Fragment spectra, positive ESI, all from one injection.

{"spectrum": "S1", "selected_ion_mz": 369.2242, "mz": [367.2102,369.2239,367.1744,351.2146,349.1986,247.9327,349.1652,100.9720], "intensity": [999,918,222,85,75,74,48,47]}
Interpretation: Tentative composition C18H34NaO6+. This scan alone may not settle the call. It comes off at 4.0 min.

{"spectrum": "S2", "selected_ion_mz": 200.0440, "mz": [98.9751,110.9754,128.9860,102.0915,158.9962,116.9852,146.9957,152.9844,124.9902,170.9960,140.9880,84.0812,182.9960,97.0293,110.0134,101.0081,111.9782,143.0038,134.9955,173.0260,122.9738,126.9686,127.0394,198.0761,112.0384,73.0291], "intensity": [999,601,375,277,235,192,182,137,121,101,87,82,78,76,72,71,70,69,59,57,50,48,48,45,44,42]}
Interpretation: Probably not a sample metabolite as such: calcium adduct ion, CaC4H13N2O3Na+. It comes off at 0.2 min.

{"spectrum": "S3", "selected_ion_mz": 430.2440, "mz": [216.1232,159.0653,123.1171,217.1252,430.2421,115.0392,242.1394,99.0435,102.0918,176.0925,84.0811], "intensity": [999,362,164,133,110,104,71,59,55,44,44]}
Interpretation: Likely COC(=O)CCC(=O)OCCN1C(C)(C)CC(OC(=O)CCC(=O)OC)CC1(C)C (C21H35NO8, [M+H]+). Class: Carboxylic acids and derivatives. It comes off at 4.0 min.
Structure candidates for C21H35NO8 [M+H]+, most likely first: COC(=O)CCC(=O)OCCN1C(C)(C)CC(OC(=O)CCC(=O)OC)CC1(C)C (78%); other (22%)
Fragment ions: 84.0811 = C5H10N+ tetrahydropyridinium (piperidine type); 99.0435 = C5H7O2+; 102.0918 = C5H12NO+; 115.0392 = C5H7O3+ from *C(=O)CCC(=O)OC; 123.1171 = C9H15+; 159.0653 = C7H11O4+ from *CCOC(=O)CCC(=O)OC; 176.0925 = C7H14NO4+; 216.1232 = C10H18NO4+; 242.1394 = C12H20NO4+; 430.2421 = C21H36NO8+ precursor

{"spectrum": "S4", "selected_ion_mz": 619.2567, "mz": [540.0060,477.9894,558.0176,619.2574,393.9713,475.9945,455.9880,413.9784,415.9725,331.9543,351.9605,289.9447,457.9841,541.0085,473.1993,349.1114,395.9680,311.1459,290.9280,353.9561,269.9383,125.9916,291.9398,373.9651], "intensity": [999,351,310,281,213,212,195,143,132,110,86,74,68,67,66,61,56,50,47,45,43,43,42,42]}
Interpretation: Composition C26H44NaO15+; not identified further. This ion alone may not settle the call. Much of the strong signal is not assigned to this ion. It comes off at 3.8 min.

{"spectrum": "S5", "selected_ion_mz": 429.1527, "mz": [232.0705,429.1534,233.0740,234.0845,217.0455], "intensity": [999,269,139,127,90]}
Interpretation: [M+Na]+ of C21H26O8; best candidate, uncertain: COc1cc(C(O)C(CO)Oc2c(OC)cc(C=CCO)cc2OC)ccc1O. It comes off at 4.2 min.
Structure candidates for C21H26O8 [M+Na]+, most likely first: COc1cc(C(O)C(CO)Oc2c(OC)cc(C=CCO)cc2OC)ccc1O (58%); COc1ccc(C(O)C(CO)Oc2c(OC)cc(C=CCO)cc2OC)cc1O (4%); other (38%)
Fragment ions: 217.0455 = C10H10NaO4+; 232.0705 = C11H13NaO4+•; 234.0845 = C11H15NaO4+•; 429.1534 = C21H26NaO8+ precursor

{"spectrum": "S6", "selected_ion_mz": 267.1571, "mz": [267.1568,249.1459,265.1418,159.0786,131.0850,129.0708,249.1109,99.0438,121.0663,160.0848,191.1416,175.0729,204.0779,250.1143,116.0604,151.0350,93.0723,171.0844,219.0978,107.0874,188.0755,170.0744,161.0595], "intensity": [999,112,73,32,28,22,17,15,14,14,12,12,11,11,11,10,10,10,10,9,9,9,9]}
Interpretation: Tentatively Brassylic acid, O=C(O)CCCCCCCCCCCC(=O)O or a related isomer (C13H24O4, [M+Na]+). This scan alone may not settle the call. It comes off at 3.9 min.
Structure candidates for C13H24O4 [M+Na]+, most likely first: Brassylic acid, O=C(O)CCCCCCCCCCCC(=O)O (36%); 7-Megastigmene-3,5,6,9-tetraol, CC(O)C=CC1(O)C(C)(C)CC(O)CC1(C)O (3%); other (61%)
Fragment ions: 99.0438 = C5H7O2+; 129.0708 = C10H9+; 131.0850 = C10H11+; 191.1416 = C11H20NaO+ (C2H4O3 lost); 249.1459 = C13H22NaO3+ (H2O lost); 267.1568 = C13H24NaO4+ precursor

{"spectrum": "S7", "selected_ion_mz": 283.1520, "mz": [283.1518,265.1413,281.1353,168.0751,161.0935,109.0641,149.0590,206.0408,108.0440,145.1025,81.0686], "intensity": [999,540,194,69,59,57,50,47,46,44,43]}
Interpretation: Mass differences fit H2O to 265.1413. Candidate ion formulas, none certain: C13H24NaO5+ (79% of fragment height). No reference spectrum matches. It comes off at 3.4 min.

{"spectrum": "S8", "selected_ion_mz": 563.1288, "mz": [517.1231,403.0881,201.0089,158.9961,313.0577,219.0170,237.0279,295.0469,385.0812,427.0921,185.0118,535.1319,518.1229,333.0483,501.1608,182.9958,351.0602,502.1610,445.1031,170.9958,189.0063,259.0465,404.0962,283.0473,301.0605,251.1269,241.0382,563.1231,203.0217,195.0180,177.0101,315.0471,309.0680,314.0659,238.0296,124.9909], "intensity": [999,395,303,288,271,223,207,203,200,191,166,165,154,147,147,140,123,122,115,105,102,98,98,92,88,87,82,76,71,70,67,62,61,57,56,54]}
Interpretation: Mass differences fit CO to 535.1319, CH2O2 to 517.1231. No formula scored well. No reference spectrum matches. It comes off at 3.2 min.

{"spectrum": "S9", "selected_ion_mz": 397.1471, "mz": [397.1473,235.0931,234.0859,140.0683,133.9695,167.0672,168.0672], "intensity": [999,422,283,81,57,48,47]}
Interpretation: Likely formula C17H26O9 ([M+Na]+, ion C17H26NaO9+). Class: Organooxygen compounds. This scan alone may not settle the call. It comes off at 3.1 min.
Structure candidates for C17H26O9 [M+Na]+, most likely first: Dihydrosyringin, COc1cc(CCCO)cc(OC)c1OC1OC(CO)C(O)C(O)C1O (48%); other (52%)
Fragment ions: 167.0672 = C7H12NaO3+; 234.0859 = C11H15NaO4+•; 235.0931 = C11H16NaO4+; 397.1473 = C17H26NaO9+ precursor

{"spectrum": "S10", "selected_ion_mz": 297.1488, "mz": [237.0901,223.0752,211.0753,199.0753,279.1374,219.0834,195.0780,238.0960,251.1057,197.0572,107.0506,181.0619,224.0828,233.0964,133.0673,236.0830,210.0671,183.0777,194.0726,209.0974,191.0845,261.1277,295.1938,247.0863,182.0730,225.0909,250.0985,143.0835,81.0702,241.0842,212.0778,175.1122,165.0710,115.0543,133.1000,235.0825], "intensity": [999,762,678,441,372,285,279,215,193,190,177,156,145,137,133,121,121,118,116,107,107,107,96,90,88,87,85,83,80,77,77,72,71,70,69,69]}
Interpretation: Likely formula C19H20O3 ([M+H]+, ion C19H21O3+). It comes off at 4.4 min.
Fragment ions: 81.0702 = C6H9+; 115.0543 = C9H7+; 133.1000 = C10H13+; 165.0710 = C13H9+; 175.1122 = C12H15O+; 191.0845 = C15H11+; 194.0726 = C14H10O+•; 199.0753 = C13H11O2+ (C6H10O lost); 209.0974 = C15H13O+ (C4H8O2 lost); 210.0671 = C14H10O2+•; 211.0753 = C14H11O2+ (C5H10O lost); 223.0752 = C15H11O2+ (C4H10O lost); 224.0828 = C15H12O2+•; 225.0909 = C15H13O2+ (C4H8O lost); 233.0964 = C17H13O+ (C2H8O2 lost); 236.0830 = C16H12O2+•; 237.0901 = C16H13O2+ (C3H8O lost); 241.0842 = C15H13O3+ (C4H8 lost); 251.1057 = C17H15O2+ (C2H6O lost); 261.1277 = C19H17O+ (2 H2O lost); 279.1374 = C19H19O2+ (H2O lost)

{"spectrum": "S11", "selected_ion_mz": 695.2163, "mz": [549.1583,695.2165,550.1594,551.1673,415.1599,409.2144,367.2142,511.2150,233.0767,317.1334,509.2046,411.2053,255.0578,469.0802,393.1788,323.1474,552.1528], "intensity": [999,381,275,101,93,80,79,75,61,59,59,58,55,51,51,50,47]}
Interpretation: Tentative composition C30H40NaO17+. It comes off at 4.1 min.
Fragment ions: 233.0767 = C11H14NaO4+; 317.1334 = C25H17+; 367.2142 = C20H31O6+; 393.1788 = C17H29O10+; 549.1583 = C24H30NaO13+; 695.2165 = C30H40NaO17+ precursor

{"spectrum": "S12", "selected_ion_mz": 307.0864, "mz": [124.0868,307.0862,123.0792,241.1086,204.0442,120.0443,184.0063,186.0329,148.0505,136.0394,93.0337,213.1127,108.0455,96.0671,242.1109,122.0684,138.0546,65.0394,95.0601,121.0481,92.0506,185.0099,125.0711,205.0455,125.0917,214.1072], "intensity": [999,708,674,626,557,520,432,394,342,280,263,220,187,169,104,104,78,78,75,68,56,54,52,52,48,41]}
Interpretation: Likely Cc1cc(C)nc(NS(=O)(=O)c2ccc(NC=O)cc2)n1 (C13H14N4O3S, [M+H]+). It comes off at 3.3 min.
Structure candidates for C13H14N4O3S [M+H]+, most likely first: Cc1cc(C)nc(NS(=O)(=O)c2ccc(NC=O)cc2)n1 (72%); other (28%)
Fragment ions: 65.0394 = C5H5+; 92.0506 = C6H6N+; 93.0337 = C6H5O+; 95.0601 = C5H7N2+; 108.0455 = C6H6NO+; 120.0443 = C7H6NO+ from *c1ccc(NC=O)cc1; 124.0868 = C6H10N3+ from *Nc1nc(C)cc(C)n1; 125.0711 = C6H9N2O+; 136.0394 = C7H6NO2+; 138.0546 = C7H8NO2+; 148.0505 = C7H6N3O+; 184.0063 = C7H6NO3S+ from *S(=O)(=O)c1ccc(NC=O)cc1; 186.0329 = C6H8N3O2S+ from *S(=O)(=O)Nc1nc(C)cc(C)n1; 204.0442 = C6H10N3O3S+; 213.1127 = C12H13N4+ (CH2O3S lost); 241.1086 = C13H13N4O+ (H2O2S lost); 307.0862 = C13H15N4O3S+ precursor

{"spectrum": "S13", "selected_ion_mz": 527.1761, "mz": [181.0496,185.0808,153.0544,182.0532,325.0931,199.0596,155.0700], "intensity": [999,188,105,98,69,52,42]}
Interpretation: Tentatively COc1cc(C(=O)OCC2OC(Oc3cc(OC)c(OC)c(OC)c3)C(O)C(O)C2O)cc(OC)c1O or a related isomer (C24H30O13, [M+H]+). Class: Tannins. It comes off at 4.3 min.
Structure candidates for C24H30O13 [M+H]+, most likely first: COc1cc(C(=O)OCC2OC(Oc3cc(OC)c(OC)c(OC)c3)C(O)C(O)C2O)cc(OC)c1O (12%); COc1cc(OC)c(OC2OC(COC(=O)c3cc(OC)c(O)c(OC)c3)C(O)C(O)C2O)c(OC)c1 (in silico) (4%); other (84%)
Fragment ions: 153.0544 = C8H9O3+; 155.0700 = C8H11O3+; 181.0496 = C9H9O4+; 185.0808 = C9H13O4+; 199.0596 = C9H11O5+; 325.0931 = C15H17O8+

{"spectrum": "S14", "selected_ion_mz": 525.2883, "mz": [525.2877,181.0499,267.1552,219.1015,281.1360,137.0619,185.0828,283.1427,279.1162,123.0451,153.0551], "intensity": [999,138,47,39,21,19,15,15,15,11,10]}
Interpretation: Likely undecaethylene glycol, OCCOCCOCCOCCOCCOCCOCCOCCOCCOCCOCCO (C22H46O12, [M+Na]+). Class: Organooxygen compounds. This ion alone may not settle the call. It comes off at 3.8 min.
Fragment ions: 123.0451 = C7H7O2+; 153.0551 = C8H9O3+; 181.0499 = C9H9O4+; 219.1015 = C13H15O3+; 525.2877 = C22H46NaO12+ precursor

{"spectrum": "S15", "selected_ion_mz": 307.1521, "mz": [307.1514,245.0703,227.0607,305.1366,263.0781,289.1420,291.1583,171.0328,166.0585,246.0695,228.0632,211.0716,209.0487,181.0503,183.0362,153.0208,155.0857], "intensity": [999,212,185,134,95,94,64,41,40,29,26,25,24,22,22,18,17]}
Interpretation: Composition C15H24NaO5+; not identified further. This scan alone may not settle the call. It comes off at 4.1 min.

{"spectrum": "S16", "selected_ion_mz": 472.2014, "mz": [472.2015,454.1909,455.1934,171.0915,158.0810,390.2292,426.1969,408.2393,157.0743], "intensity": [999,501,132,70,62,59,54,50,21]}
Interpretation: Mass differences fit H2O to 454.1909, CH2O2 to 426.1969. Fragments with one fitting formula: 171.0915 C11H11N2+. Candidate ion formulas, none certain: C23H30N5O4S+ (75% of fragment height). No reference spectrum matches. It comes off at 3.8 min.

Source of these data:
Organism or sample type: Homo sapiens
Acquired on: maXis
Study design: Human fecal samples analysed by untargeted LC-MS metabolomics.
Preparation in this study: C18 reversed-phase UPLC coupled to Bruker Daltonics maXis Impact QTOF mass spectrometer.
Material: feces
Method: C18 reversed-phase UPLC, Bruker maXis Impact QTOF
Study: ONR - Human- QTOF
